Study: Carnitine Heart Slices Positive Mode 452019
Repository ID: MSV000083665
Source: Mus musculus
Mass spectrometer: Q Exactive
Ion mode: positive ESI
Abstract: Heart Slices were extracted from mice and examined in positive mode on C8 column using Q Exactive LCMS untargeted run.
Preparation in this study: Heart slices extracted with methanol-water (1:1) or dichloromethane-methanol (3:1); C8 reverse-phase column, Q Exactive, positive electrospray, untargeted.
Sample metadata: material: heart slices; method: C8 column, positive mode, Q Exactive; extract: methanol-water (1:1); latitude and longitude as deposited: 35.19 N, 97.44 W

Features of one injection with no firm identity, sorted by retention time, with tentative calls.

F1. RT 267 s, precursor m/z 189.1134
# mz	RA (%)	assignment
66.0344	30	C4H4N+
67.0297	41	C3H3N2+
80.0500	42	C5H6N+
81.0454	28	C4H5N2+
91.0546	36	C7H7+ (C3H6N4 lost)
105.0702	22	C8H9+ (C2H4N4 lost)
107.0607	84	C6H7N2+ (C4H6N2 lost)
108.0561	21	C5H6N3+ (C5H7N lost)
110.0715	19	C5H8N3+ (C5H5N lost)
117.0702	22
120.0559	26	C6H6N3+ (C4H7N lost)
122.0717	30	C6H8N3+ (C4H5N lost)
131.0856	30
146.0711	19	C8H8N3+ (C2H5N lost)
147.0664	50	C7H7N4+ (C3H6 lost)
147.0791	20	C8H9N3+•
148.0741	25	C7H8N4+•
148.0867	97	C8H10N3+ (C2H3N lost)
149.0822	100	C7H9N4+ (C3H4 lost)
150.0896	19
161.0822	26	C8H9N4+ (C2H4 lost)
189.1133	66	C10H13N4+ precursor
Result: The ion is C10H13N4+. This scan alone may not settle the call.

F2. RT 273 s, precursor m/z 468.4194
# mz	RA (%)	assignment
67.0550	32	C5H7+
69.0705	79	C5H9+
70.0657	10	C4H8N+
79.0547	21	C6H7+
81.0703	100	C6H9+
84.0811	38	C5H10N+
93.0702	16	C7H9+
95.0860	52	C7H11+
105.0703	20	C8H9+
107.0858	32	C8H11+
108.0809	8	C7H10N+
109.1012	24	C8H13+
121.1013	22	C9H13+
123.1167	16	C9H15+
133.1013	9	C10H13+
135.1169	16	C10H15+
152.1431	25	C10H18N+
184.0730	10
342.3158	8	C24H40N+
410.3759	17
466.5327	8
468.4203	85	C32H54NO+ precursor
Result: Ion C32H54NO+, likely [M+H]+ of C32H53NO; structure open.

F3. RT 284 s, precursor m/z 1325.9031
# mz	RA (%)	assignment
147.1167	4
251.0464	12
327.0775	100	C11H21O7P2+
328.0808	13
383.1401	50
384.1435	8
439.2026	85
440.2060	16
495.2654	82
496.2689	18
551.3286	33
552.3315	9
607.3908	89
608.3941	27
663.4527	92
664.4561	32
665.4592	3
Result: Tentatively Tris(2,4-di-tert-butylphenyl)phosphate, CC(C)(C)c1ccc(OP(=O)(Oc2ccc(C(C)(C)C)cc2C(C)(C)C)Oc2ccc(C(C)(C)C)cc2C(C)(C)C)c(C(C)(C)C)c1 (C42H63O4P, [2M+H]+). Class: Organic phosphoric acids and derivatives. This ion alone may not settle the call.

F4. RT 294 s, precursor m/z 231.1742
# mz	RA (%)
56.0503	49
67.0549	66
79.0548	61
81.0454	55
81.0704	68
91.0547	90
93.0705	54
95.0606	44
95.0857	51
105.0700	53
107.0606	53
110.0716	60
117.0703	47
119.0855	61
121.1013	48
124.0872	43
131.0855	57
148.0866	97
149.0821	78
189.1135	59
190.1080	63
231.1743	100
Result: The ion is C16H23O+.

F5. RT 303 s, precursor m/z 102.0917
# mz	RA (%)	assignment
55.0551	4
56.0502	18	C3H6N+ (C2H6O lost)
57.0455	9
58.0294	6	C2H4NO+ (C3H8 lost)
58.0659	13	C3H8N+ (C2H4O lost)
59.0611	100
60.0451	13	C2H6NO+ (C3H6 lost)
60.0815	5	C3H10N+ (C2H2O lost)
72.0449	6	C3H6NO+ (C2H6 lost)
74.0970	6	C4H12N+ (CO lost)
83.0246	3
84.0449	3
85.0289	6
87.0683	70
100.0509	4
100.0761	6
102.0917	66	C5H12NO+ precursor
Result: Best ion formula, uncertain: C5H12NO+.

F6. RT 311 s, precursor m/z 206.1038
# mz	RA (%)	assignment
56.0502	59	C3H6N+
67.0549	58	C5H7+
79.0548	57	C6H7+
81.0453	54	C4H5N2+
81.0704	67	C6H9+
83.0608	63	C4H7N2+
91.0546	59
93.0703	50
95.0607	83	C5H7N2+
97.0764	52	C5H9N2+
105.0703	52
112.0874	45	C5H10N3+ (C4H2N2O lost)
115.9642	67
122.0715	98	C6H8N3+ (C3H4N2O lost)
124.0873	84	C6H10N3+ (C3H2N2O lost)
136.0870	47	C7H10N3+ (C2H2N2O lost)
137.0822	100	C6H9N4+ (C3H3NO lost)
148.0864	71	C8H10N3+ (CH2N2O lost)
163.0976	72	C8H11N4+ (HNCO lost)
164.0932	75	C7H10N5+ (C2H2O lost)
165.1132	88
166.1088	48
Result: Best ion formula, uncertain: C9H12N5O+.

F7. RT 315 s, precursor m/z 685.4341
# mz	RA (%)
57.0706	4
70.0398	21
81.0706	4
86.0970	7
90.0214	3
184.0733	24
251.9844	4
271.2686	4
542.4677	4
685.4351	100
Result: Low-mass fragments fit 86.0970 C5H12N+, 81.0706 C6H9+, 70.0398 C2H4N3+, 57.0706 C4H9+. No formula scored well. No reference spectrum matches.

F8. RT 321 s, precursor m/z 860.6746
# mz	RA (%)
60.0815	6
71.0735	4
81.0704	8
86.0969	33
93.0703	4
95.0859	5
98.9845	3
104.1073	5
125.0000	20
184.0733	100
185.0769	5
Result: Low-mass fragments fit 104.1073 C5H14NO+, 86.0969 C5H12N+, 81.0704 C6H9+, 60.0815 C3H10N+. No formula scored well. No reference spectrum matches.

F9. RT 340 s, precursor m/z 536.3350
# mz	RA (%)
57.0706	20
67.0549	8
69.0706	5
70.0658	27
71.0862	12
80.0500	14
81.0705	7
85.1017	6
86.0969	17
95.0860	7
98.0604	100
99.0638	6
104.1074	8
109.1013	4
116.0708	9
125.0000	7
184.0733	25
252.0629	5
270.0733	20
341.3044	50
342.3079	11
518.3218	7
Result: Ranked ion formulas (unconfirmed): C26H51NO8P+, score 0.72. The first would be C26H50NO8P as [M+H]+. If C26H51NO8P+: assigned ions: 341.3044 C21H41O3+, 270.0733 C8H17NO7P+, 252.0629 C8H15NO6P+, 184.0733 C5H15NO4P+, 125.0000 C2H6O4P+, 116.0708 C5H10NO2+, 109.1013 C8H13+, 104.1074 C5H14NO+, 98.0604 C5H8NO+, 95.0860 C7H11+, 86.0969 C5H12N+, 85.1017 C6H13+, 81.0705 C6H9+, 80.0500 C5H6N+, 71.0862 C5H11+, 70.0658 C4H8N+, 69.0706 C5H9+, 67.0549 C5H7+, 57.0706 C4H9+. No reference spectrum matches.

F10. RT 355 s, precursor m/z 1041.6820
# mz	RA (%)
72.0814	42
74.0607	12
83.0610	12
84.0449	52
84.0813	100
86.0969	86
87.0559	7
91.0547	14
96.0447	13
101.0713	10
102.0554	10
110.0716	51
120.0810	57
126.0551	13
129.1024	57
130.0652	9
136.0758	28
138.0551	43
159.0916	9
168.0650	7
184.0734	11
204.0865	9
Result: Low-mass fragments fit 159.0916 C10H11N2+, 130.0652 C9H8N+, 120.0810 C8H10N+, 110.0716 C5H8N3+, 102.0554 C4H8NO2+, 101.0713 C4H9N2O+, 96.0447 C5H6NO+, 91.0547 C7H7+, 87.0559 C3H7N2O+, 86.0969 C5H12N+, 84.0813 C5H10N+, 84.0449 C4H6NO+, 83.0610 C4H7N2+, 74.0607 C3H8NO+, 72.0814 C4H10N+. Possible markers: 120.0810 (phenylalanine immonium), 110.0716 (histidine immonium), 84.0813 (lysine or pipecolate immonium). No formula scored well. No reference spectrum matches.

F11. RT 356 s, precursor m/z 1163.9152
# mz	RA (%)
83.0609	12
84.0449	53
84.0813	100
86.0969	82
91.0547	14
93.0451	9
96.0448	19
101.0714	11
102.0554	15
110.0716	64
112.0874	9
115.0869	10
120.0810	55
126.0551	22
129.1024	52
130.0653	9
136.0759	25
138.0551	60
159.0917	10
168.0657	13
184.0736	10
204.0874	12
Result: Low-mass fragments fit 159.0917 C10H11N2+, 130.0653 C9H8N+, 120.0810 C8H10N+, 115.0869 C5H11N2O+, 112.0874 C5H10N3+, 110.0716 C5H8N3+, 102.0554 C4H8NO2+, 101.0714 C4H9N2O+, 96.0448 C5H6NO+, 93.0451 C5H5N2+, 91.0547 C7H7+, 86.0969 C5H12N+, 84.0813 C5H10N+, 84.0449 C4H6NO+, 83.0609 C4H7N2+. Possible markers: 120.0810 (phenylalanine immonium), 110.0716 (histidine immonium), 84.0813 (lysine or pipecolate immonium). No formula scored well. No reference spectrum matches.

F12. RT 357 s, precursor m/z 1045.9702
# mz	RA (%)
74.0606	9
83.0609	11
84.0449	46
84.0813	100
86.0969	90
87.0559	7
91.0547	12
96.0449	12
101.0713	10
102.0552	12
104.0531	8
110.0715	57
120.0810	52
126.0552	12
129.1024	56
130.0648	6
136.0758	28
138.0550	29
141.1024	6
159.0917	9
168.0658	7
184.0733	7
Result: Low-mass fragments fit 159.0917 C10H11N2+, 130.0648 C9H8N+, 120.0810 C8H10N+, 110.0715 C5H8N3+, 102.0552 C4H8NO2+, 101.0713 C4H9N2O+, 96.0449 C5H6NO+, 91.0547 C7H7+, 87.0559 C3H7N2O+, 86.0969 C5H12N+, 84.0813 C5H10N+, 84.0449 C4H6NO+, 83.0609 C4H7N2+, 74.0606 C3H8NO+. Possible markers: 120.0810 (phenylalanine immonium), 110.0715 (histidine immonium), 84.0813 (lysine or pipecolate immonium). No formula scored well. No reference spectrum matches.

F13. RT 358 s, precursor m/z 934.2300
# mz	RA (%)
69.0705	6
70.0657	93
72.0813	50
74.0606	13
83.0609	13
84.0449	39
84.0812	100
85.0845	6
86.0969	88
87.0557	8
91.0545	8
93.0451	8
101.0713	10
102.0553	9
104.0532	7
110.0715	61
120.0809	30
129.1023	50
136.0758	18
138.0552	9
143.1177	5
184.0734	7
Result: Low-mass fragments fit 120.0809 C8H10N+, 110.0715 C5H8N3+, 102.0553 C4H8NO2+, 101.0713 C4H9N2O+, 93.0451 C5H5N2+, 91.0545 C7H7+, 87.0557 C3H7N2O+, 86.0969 C5H12N+, 84.0812 C5H10N+, 84.0449 C4H6NO+, 83.0609 C4H7N2+, 74.0606 C3H8NO+, 72.0813 C4H10N+, 70.0657 C4H8N+, 69.0705 C5H9+. Possible markers: 120.0809 (phenylalanine immonium), 110.0715 (histidine immonium), 84.0812 (lysine or pipecolate immonium). No formula scored well. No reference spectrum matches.

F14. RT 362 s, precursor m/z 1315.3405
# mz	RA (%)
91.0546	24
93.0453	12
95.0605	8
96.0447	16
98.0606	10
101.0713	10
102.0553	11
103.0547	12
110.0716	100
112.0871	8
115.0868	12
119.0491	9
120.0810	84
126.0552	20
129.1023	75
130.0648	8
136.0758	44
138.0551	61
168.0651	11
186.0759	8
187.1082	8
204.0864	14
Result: Low-mass fragments fit 130.0648 C9H8N+, 120.0810 C8H10N+, 115.0868 C5H11N2O+, 112.0871 C5H10N3+, 110.0716 C5H8N3+, 103.0547 C8H7+, 102.0553 C4H8NO2+, 101.0713 C4H9N2O+, 98.0606 C5H8NO+, 96.0447 C5H6NO+, 95.0605 C5H7N2+, 93.0453 C5H5N2+, 91.0546 C7H7+. Possible markers: 120.0810 (phenylalanine immonium), 110.0716 (histidine immonium), 91.0546 (benzyl or tropylium). No formula scored well. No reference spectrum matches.

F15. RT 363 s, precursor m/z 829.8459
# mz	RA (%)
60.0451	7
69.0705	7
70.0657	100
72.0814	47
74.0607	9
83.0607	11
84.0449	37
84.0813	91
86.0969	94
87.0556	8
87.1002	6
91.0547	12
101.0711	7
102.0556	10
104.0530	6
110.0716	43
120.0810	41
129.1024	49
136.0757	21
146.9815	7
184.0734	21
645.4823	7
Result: Low-mass fragments fit 120.0810 C8H10N+, 110.0716 C5H8N3+, 102.0556 C4H8NO2+, 101.0711 C4H9N2O+, 91.0547 C7H7+, 87.0556 C3H7N2O+, 86.0969 C5H12N+, 84.0813 C5H10N+, 84.0449 C4H6NO+, 83.0607 C4H7N2+, 74.0607 C3H8NO+, 72.0814 C4H10N+, 70.0657 C4H8N+, 69.0705 C5H9+, 60.0451 C2H6NO+. Possible markers: 120.0810 (phenylalanine immonium), 110.0716 (histidine immonium), 84.0813 (lysine or pipecolate immonium). No formula scored well. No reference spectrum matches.

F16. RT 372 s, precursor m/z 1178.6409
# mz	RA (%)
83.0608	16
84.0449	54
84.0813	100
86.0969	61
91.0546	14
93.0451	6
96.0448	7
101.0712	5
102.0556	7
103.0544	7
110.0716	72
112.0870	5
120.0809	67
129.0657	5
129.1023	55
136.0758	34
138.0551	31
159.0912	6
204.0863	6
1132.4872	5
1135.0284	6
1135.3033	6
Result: Low-mass fragments fit 120.0809 C8H10N+, 112.0870 C5H10N3+, 110.0716 C5H8N3+, 103.0544 C8H7+, 102.0556 C4H8NO2+, 101.0712 C4H9N2O+, 96.0448 C5H6NO+, 93.0451 C5H5N2+, 91.0546 C7H7+, 86.0969 C5H12N+, 84.0813 C5H10N+, 84.0449 C4H6NO+, 83.0608 C4H7N2+. Possible markers: 120.0809 (phenylalanine immonium), 110.0716 (histidine immonium), 86.0969 (leucine or isoleucine immonium). No formula scored well. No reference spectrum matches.

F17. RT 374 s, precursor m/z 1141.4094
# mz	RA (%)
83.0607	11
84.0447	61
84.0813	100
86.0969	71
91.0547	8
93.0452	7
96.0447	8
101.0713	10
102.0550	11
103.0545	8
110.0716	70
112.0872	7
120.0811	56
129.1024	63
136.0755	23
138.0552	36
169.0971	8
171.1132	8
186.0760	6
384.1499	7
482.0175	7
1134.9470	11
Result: Low-mass fragments fit 120.0811 C8H10N+, 112.0872 C5H10N3+, 110.0716 C5H8N3+, 103.0545 C8H7+, 102.0550 C4H8NO2+, 101.0713 C4H9N2O+, 96.0447 C5H6NO+, 93.0452 C5H5N2+, 91.0547 C7H7+, 86.0969 C5H12N+, 84.0813 C5H10N+, 84.0447 C4H6NO+, 83.0607 C4H7N2+. Possible markers: 120.0811 (phenylalanine immonium), 110.0716 (histidine immonium), 86.0969 (leucine or isoleucine immonium). No formula scored well. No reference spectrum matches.

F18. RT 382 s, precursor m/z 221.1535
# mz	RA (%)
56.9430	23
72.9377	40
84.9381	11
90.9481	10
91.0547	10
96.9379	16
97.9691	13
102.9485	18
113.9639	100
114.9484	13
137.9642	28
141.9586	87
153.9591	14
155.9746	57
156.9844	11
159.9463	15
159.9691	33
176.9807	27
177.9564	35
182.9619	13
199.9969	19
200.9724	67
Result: Best ion formula, uncertain: C14H21O2+. This spectrum alone may not be enough to confirm it. Some main peaks are unassigned, so the spectrum may be mixed.

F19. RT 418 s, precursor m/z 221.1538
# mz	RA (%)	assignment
57.0707	37	C4H9+
58.0659	50
67.0549	60	C5H7+
79.0548	50	C6H7+
81.0704	60	C6H9+
84.9604	46
91.0546	88	C7H7+
93.0703	52	C7H9+
95.0859	51	C7H11+
105.0702	40	C8H9+
107.0859	38	C8H11+
119.0494	50	C8H7O+
121.1014	38	C9H13+
125.9644	34
135.0441	40	C8H7O2+ (C6H14 lost)
145.0649	41
174.9846	46
176.9810	100
178.1226	46
196.9409	94
198.9281	40
199.9969	61
Result: Best ion formula, uncertain: C14H21O2+. This scan alone may not settle the call.

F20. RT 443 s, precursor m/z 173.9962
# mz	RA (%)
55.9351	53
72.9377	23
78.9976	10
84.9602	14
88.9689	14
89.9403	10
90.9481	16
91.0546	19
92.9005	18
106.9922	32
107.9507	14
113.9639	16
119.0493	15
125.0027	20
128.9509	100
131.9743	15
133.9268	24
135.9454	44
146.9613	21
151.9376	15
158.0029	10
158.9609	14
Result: Reads as inorganic or metal-containing ion.
